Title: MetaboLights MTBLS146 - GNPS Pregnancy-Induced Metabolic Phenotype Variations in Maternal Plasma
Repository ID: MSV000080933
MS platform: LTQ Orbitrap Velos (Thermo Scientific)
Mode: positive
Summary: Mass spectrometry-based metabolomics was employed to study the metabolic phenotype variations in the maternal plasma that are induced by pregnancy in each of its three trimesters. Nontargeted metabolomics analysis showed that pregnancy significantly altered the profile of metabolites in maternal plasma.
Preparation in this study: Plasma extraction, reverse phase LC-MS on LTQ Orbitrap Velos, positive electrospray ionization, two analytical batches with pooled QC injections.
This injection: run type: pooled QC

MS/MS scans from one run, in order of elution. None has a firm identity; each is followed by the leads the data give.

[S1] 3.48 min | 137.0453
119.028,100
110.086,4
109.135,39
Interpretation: Best ion formula, uncertain: C5H5N4O+. A better scan would help confirm this. Much of the strong signal is not assigned to this ion.

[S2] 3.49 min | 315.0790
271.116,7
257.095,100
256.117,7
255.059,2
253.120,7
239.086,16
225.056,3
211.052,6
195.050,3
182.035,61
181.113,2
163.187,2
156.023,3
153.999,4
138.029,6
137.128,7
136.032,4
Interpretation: Best ion formula, uncertain: C10H16N2NaO8+. A better scan would help confirm this. Much of the strong signal is not assigned to this ion.

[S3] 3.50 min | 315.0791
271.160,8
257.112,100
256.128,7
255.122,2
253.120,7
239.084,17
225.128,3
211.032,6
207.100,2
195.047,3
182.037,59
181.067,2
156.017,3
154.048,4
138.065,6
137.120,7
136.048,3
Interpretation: Best ion formula, uncertain: C10H16N2NaO8+. A better scan would help confirm this. Much of the strong signal is not assigned to this ion.

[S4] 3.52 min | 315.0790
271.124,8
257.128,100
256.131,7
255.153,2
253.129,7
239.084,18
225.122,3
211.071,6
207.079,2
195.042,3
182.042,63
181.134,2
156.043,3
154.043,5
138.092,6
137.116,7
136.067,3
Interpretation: Best ion formula, uncertain: C10H16N2NaO8+. A better scan would help confirm this. Much of the strong signal is not assigned to this ion.

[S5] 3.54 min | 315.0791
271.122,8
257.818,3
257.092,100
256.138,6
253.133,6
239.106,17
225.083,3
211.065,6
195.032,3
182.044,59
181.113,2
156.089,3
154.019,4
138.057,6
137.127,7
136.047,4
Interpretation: Best ion formula, uncertain: C10H16N2NaO8+. Much of the strong signal is not assigned to this ion.

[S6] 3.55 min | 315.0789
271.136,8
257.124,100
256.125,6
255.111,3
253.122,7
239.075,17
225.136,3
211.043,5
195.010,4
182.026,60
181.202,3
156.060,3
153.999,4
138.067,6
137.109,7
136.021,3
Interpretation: Best ion formula, uncertain: C10H16N2NaO8+. A better scan would help confirm this. Much of the strong signal is not assigned to this ion.

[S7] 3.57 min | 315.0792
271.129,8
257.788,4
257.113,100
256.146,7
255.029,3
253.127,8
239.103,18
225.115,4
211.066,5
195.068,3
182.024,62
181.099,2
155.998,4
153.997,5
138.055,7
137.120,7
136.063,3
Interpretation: Composition C10H16N2NaO8+; not identified further. A better scan would help confirm this. Much of the strong signal is not assigned to this ion.

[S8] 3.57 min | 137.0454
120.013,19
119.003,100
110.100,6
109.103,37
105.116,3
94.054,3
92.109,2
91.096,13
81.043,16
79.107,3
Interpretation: Best ion formula, uncertain: C5H5N4O+. A better scan would help confirm this. Much of the strong signal is not assigned to this ion.

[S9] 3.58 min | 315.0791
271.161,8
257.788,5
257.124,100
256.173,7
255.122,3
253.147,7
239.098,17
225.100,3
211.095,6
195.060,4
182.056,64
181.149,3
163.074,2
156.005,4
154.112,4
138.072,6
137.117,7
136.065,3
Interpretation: Composition C10H16N2NaO8+; not identified further. A better scan would help confirm this. Much of the strong signal is not assigned to this ion.

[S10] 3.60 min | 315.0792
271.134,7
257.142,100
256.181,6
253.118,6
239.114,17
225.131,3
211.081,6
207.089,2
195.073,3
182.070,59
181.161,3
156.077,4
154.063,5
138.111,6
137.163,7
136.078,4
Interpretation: Composition C10H16N2NaO8+; not identified further. A better scan would help confirm this. Much of the strong signal is not assigned to this ion.

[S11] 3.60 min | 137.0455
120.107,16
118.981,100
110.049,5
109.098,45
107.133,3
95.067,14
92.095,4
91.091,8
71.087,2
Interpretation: Best ion formula, uncertain: C5H5N4O+. A better scan would help confirm this. Much of the strong signal is not assigned to this ion.

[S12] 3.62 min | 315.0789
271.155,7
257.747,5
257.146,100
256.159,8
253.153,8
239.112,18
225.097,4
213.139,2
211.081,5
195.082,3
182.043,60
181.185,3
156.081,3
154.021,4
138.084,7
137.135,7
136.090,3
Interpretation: Best ion formula, uncertain: C10H16N2NaO8+. A better scan would help confirm this. Much of the strong signal is not assigned to this ion.

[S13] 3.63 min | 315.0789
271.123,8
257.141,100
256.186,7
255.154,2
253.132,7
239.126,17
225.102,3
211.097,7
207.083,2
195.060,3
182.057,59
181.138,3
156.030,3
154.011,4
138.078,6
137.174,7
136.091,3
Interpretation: Best ion formula, uncertain: C10H16N2NaO8+. A better scan would help confirm this. Much of the strong signal is not assigned to this ion.

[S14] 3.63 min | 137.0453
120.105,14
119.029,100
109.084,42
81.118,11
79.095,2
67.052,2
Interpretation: Best ion formula, uncertain: C4H9O5+. A better scan would help confirm this. Much of the strong signal is not assigned to this ion.

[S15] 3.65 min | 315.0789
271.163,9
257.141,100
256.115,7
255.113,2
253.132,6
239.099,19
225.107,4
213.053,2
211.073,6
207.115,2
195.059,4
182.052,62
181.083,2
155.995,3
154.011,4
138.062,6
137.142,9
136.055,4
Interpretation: Best ion formula, uncertain: C10H16N2NaO8+. A better scan would help confirm this. Much of the strong signal is not assigned to this ion.

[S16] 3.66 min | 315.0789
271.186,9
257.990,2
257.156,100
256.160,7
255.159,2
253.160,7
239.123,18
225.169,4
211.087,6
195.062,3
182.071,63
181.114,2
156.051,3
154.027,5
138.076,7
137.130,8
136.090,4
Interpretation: Best ion formula, uncertain: C10H16N2NaO8+. A better scan would help confirm this. Much of the strong signal is not assigned to this ion.
